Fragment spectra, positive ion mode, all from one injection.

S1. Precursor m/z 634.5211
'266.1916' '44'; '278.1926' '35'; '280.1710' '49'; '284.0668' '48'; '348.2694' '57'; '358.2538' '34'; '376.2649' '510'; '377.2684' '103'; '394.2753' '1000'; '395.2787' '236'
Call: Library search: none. Tentative formulas, best first: C42H68NO3+, score 0.59. Under C42H68NO3+: fragment formulas: 394.2753 C26H36NO2+, 376.2649 C26H34NO+, 348.2694 C25H34N+, 280.1710 C19H22NO+, 266.1916 C19H24N+. Elutes at 28.2 min.

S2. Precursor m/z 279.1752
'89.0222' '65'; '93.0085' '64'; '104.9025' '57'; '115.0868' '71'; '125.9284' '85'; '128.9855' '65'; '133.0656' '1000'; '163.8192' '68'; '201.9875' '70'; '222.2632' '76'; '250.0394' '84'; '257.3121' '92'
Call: Ion formula probably C20H23O+. This scan alone may not settle the call. Estimated probability 0.82. Elutes at 28.4 min.
Peak assignments: m/z 133.0656 C9H9O+

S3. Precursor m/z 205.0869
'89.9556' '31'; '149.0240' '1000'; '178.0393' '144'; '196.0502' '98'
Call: Tentatively Monobutyl phthalate, CCCCOC(=O)c1ccccc1C(=O)O (C12H14O4, [M+H-H2O]+). Estimated probability 0.51. Elutes at 24.3 min.
Candidates for C12H14O4 [M+H-H2O]+, with the chance of each: Monobutyl phthalate, CCCCOC(=O)c1ccccc1C(=O)O 0.51; Diethyl phthalate, CCOC(=O)c1ccccc1C(=O)OCC 0.10; something else 0.39
Peak assignments: m/z 149.0240 C8H5O3+

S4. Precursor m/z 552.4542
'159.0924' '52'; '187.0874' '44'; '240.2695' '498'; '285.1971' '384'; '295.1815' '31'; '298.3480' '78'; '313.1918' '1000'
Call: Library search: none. Tentative formulas, best first: C35H58N3O2+, score 0.40. Elutes at 34.0 min.

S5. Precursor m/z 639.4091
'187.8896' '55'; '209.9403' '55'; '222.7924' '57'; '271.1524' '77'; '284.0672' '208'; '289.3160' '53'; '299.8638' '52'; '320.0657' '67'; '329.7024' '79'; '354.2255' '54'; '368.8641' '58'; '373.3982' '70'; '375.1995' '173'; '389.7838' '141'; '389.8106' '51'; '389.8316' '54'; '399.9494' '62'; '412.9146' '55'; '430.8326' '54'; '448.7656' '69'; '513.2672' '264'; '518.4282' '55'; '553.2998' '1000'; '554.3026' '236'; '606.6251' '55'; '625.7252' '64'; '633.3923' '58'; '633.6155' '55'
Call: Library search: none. Tentative formulas, best first: C39H59O5S+, score 0.08. Elutes at 25.2 min.

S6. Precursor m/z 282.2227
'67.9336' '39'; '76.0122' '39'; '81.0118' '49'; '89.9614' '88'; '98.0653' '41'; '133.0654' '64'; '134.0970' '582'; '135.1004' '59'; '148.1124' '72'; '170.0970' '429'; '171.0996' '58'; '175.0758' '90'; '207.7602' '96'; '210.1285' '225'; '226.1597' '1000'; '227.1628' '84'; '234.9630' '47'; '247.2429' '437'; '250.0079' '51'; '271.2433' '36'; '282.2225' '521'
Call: Likely formula C20H27N ([M+H]+, ion C20H28N+). This scan alone may not settle the call. Estimated probability 0.92. Elutes at 30.2 min.
Candidates for C20H27N [M+H]+, with the chance of each: N-phenyl-4-(2,4,4-trimethylpentan-2-yl)aniline, CC(C)(C)CC(C)(C)c1ccc(Nc2ccccc2)cc1 0.29; DBDPA, CC(C)(C)c1ccc(Nc2ccc(C(C)(C)C)cc2)cc1 0.03; something else 0.68
Peak assignments: m/z 134.0970 C9H12N+; m/z 148.1124 C10H14N+; m/z 170.0970 C12H12N+; m/z 210.1285 C15H16N+; m/z 226.1597 C16H20N+; m/z 282.2225 C20H28N+ precursor

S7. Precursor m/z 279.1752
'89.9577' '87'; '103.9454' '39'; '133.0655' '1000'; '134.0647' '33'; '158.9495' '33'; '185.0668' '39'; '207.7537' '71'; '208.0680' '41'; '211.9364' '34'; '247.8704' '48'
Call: Ion formula probably C20H23O+. This scan alone may not settle the call. Estimated probability 0.80. Elutes at 28.3 min.
Peak assignments: m/z 133.0655 C9H9O+

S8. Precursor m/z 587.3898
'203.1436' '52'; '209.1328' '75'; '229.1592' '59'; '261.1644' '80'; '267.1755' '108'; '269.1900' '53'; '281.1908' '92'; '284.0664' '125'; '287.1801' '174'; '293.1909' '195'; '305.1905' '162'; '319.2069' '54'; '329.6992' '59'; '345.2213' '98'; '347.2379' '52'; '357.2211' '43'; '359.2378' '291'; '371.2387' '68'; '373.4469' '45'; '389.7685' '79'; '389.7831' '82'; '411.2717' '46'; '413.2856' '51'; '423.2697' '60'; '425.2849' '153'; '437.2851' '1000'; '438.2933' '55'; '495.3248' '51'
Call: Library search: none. Tentative formulas, best first: C42H51O2+, score 0.61. Top candidate: [M+H]+ of C42H50O2. Under C42H51O2+: assigned ions: 495.3248 C35H43O2+, 437.2851 C32H37O+, 425.2849 C31H37O+, 423.2697 C31H35O+, 413.2856 C30H37O+, 371.2387 C27H31O+, 359.2378 C26H31O+, 357.2211 C26H29O+, 347.2379 C25H31O+, 345.2213 C25H29O+, 319.2069 C23H27O+, 305.1905 C22H25O+, 293.1909 C21H25O+, 287.1801 C22H23+, 281.1908 C20H25O+, 269.1900 C19H25O+, 267.1755 C19H23O+, 261.1644 C20H21+, 229.1592 C16H21O+, 209.1328 C16H17+, 203.1436 C14H19O+. Elutes at 35.9 min.

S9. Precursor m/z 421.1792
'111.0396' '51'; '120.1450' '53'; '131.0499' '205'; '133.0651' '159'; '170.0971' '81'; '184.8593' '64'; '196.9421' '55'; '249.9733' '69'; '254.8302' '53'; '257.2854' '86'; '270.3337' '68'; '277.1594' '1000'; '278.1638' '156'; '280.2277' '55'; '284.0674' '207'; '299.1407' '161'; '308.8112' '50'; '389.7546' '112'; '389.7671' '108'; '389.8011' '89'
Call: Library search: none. Tentative formulas, best first: C22H30O6P+, score 0.44. Elutes at 27.6 min.

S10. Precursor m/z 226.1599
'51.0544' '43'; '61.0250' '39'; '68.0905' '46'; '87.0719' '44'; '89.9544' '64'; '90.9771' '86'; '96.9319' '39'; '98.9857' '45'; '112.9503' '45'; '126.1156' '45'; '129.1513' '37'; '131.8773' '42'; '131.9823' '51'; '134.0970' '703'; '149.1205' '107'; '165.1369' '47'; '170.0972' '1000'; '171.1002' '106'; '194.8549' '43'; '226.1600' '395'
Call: The ion is C16H20N+. This scan alone may not settle the call. Estimated probability 0.97. Elutes at 25.8 min.
Peak assignments: m/z 134.0970 C9H12N+; m/z 149.1205 C10H15N+•; m/z 170.0972 C12H12N+; m/z 226.1600 C16H20N+ precursor

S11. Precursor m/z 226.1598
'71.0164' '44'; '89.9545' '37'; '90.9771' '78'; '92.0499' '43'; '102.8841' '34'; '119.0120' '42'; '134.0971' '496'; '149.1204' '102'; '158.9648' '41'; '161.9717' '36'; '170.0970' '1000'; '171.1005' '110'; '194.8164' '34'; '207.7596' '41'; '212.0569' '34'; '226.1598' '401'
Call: The ion is C16H20N+. This scan alone may not settle the call. Estimated probability 0.97. Elutes at 25.7 min.
Peak assignments: m/z 92.0499 C6H6N+; m/z 134.0971 C9H12N+; m/z 149.1204 C10H15N+•; m/z 170.0970 C12H12N+; m/z 226.1598 C16H20N+ precursor

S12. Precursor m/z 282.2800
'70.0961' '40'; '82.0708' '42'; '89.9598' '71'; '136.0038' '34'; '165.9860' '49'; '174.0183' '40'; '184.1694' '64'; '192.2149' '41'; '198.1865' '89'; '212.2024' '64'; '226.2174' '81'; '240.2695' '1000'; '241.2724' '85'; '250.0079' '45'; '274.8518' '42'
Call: Likely formula C18H35NO ([M+H]+, ion C18H36NO+). This scan alone may not settle the call. Estimated probability 0.72. Elutes at 29.2 min.
Peak assignments: m/z 184.1694 C11H22NO+; m/z 198.1865 C12H24NO+; m/z 226.2174 C14H28NO+; m/z 240.2695 C16H34N+

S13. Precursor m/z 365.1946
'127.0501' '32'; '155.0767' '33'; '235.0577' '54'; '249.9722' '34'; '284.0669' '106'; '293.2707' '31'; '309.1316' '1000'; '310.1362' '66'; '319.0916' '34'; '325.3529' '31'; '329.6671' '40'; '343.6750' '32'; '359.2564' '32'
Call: Ion formula probably C18H30NaO6+. This scan alone may not settle the call. Estimated probability 0.81. Elutes at 26.6 min.
Peak assignments: m/z 235.0577 C10H12NaO5+; m/z 309.1316 C14H22NaO6+

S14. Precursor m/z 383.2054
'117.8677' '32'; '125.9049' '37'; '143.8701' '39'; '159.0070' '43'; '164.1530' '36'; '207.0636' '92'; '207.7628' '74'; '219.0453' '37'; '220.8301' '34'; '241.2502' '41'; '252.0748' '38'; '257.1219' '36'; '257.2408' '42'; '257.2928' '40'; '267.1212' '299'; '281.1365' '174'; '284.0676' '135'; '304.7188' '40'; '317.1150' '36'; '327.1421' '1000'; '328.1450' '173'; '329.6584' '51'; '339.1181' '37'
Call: Tentatively Tributyl citrate, CCCCOC(=O)CC(O)(CC(=O)OCCCC)C(=O)OCCCC (C18H32O7, [M+Na]+). This scan alone may not settle the call. Estimated probability 0.57. Elutes at 24.4 min.
Candidates for C18H32O7 [M+Na]+, with the chance of each: Tributyl citrate, CCCCOC(=O)CC(O)(CC(=O)OCCCC)C(=O)OCCCC 0.57; C#CCOCCOCCOCCOCCOCCC(=O)OC(C)(C)C 0.08; tris(2-methylpropyl) 2-hydroxypropane-1,2,3-tricarboxylate, CC(C)COC(=O)CC(O)(CC(=O)OCC(C)C)C(=O)OCC(C)C 0.03; something else 0.32
Peak assignments: m/z 207.0636 C9H12NaO4+; m/z 267.1212 C12H20NaO5+; m/z 281.1365 C13H22NaO5+; m/z 327.1421 C14H24NaO7+

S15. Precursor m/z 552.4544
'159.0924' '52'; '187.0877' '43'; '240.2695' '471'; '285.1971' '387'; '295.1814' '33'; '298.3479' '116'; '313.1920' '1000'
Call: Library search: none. Tentative formulas, best first: C35H58N3O2+, score 0.40. Elutes at 34.0 min.

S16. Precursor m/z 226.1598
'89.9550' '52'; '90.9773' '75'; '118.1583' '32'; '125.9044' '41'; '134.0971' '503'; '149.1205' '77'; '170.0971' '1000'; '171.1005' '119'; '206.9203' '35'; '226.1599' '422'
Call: The ion is C16H20N+. This scan alone may not settle the call. Estimated probability 0.97. Elutes at 25.7 min.
Peak assignments: m/z 134.0971 C9H12N+; m/z 170.0971 C12H12N+; m/z 226.1599 C16H20N+ precursor

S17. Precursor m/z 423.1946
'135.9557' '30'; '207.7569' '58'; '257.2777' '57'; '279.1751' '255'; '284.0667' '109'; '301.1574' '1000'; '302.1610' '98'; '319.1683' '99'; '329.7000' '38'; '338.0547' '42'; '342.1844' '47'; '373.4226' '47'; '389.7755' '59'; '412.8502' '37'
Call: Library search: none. Tentative formulas, best first: C22H32O6P+, score 0.14. Elutes at 29.0 min.

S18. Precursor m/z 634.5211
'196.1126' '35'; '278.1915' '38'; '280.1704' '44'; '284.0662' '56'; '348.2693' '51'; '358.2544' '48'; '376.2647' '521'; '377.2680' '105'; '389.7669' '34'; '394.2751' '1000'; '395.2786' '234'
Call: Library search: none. Tentative formulas, best first: C42H68NO3+, score 0.66. Under C42H68NO3+: peaks explained: 394.2751 C26H36NO2+, 376.2647 C26H34NO+, 348.2693 C25H34N+, 280.1704 C19H22NO+. Elutes at 28.2 min.

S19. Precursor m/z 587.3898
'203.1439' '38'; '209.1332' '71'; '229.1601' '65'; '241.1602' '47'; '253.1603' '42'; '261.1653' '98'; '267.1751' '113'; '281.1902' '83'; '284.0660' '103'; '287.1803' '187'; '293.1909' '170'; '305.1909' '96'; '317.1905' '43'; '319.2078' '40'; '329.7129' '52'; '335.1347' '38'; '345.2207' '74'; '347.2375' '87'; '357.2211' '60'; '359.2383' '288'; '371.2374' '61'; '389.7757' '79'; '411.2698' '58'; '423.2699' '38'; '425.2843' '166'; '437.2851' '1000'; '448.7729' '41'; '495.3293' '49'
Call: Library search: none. Tentative formulas, best first: C42H51O2+, score 0.69. Top candidate: [M+H]+ of C42H50O2. Under C42H51O2+: main product ions: 437.2851 C32H37O+, 425.2843 C31H37O+, 411.2698 C30H35O+, 371.2374 C27H31O+, 359.2383 C26H31O+, 357.2211 C26H29O+, 347.2375 C25H31O+, 345.2207 C25H29O+, 317.1905 C23H25O+, 305.1909 C22H25O+, 293.1909 C21H25O+, 287.1803 C22H23+, 281.1902 C20H25O+, 267.1751 C19H23O+, 261.1653 C20H21+, 241.1602 C17H21O+, 229.1601 C16H21O+, 209.1332 C16H17+. Elutes at 36.0 min.

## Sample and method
Species: Rhodococcus
Preparation in this study: Bacterial isolates cultured, extracted, and analysed by LC-MS on a Thermo Exactive mass spectrometer with Dionex UltiMate 3000 U-HPLC.
Strain: KRD196
Study: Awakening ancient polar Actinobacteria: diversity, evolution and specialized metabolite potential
